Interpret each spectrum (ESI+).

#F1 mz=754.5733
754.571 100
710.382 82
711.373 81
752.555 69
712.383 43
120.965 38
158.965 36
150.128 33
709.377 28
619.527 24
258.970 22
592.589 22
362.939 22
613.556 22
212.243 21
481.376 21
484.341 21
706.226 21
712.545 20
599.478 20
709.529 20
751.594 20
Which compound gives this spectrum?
Losses from the precursor: C2H8NO4P to 613.556. Low-mass fragments fit 150.128 C10H16N+. No formula scored well. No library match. RT = 14.5 min

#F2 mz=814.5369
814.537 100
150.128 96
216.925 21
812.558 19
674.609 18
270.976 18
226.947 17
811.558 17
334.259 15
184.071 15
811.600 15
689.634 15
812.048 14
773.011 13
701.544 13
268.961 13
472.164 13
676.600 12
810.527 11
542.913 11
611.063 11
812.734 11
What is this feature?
Low-mass fragments fit 150.128 C10H16N+. No formula scored well. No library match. RT = 14.1 min

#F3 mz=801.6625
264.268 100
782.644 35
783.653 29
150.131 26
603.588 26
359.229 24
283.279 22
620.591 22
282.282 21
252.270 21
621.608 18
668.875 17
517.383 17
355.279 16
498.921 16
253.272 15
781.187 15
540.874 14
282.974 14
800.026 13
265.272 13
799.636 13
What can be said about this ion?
Losses from the precursor: H2O to 783.653. Tentatively the lipid HexCer 40:1;O3 (C46H89NO9, [M+H]+). The selected precursor is its M+1 isotope peak. Confidence 0.55. RT = 14.0 min

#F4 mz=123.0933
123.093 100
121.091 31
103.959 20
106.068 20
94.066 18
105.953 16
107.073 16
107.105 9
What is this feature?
Composition C7H11N2+; not identified further. A better scan would help confirm this. RT = 13.7 min

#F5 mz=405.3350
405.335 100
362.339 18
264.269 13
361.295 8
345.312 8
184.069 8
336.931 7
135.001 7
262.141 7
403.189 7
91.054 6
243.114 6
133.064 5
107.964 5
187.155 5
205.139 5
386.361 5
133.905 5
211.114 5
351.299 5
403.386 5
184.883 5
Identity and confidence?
Losses from the precursor: 3 H2O to 351.299, C2H4O2 to 345.312. No formula scored well. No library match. RT = 13.5 min

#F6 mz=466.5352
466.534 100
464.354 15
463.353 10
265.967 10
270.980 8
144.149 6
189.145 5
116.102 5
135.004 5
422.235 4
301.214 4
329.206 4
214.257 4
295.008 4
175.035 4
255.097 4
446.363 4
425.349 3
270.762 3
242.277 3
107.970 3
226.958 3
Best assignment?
Tentative composition C32H68N+. A better scan would help confirm this. RT = 13.8 min

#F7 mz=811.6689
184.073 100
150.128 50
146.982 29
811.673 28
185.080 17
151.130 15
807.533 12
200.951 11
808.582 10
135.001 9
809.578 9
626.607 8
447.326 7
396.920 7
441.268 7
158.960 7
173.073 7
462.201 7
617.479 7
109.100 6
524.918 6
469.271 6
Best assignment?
C47H92N2O6P+; most likely C47H91N2O6P as [M+H]+. No structure assigned. Class: Sphingolipids. Confidence 0.75. RT = 13.4 min

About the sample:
Organism: Streptococcus vestibularis
Acquired on: maXis
Material: biofilm extract
Dataset: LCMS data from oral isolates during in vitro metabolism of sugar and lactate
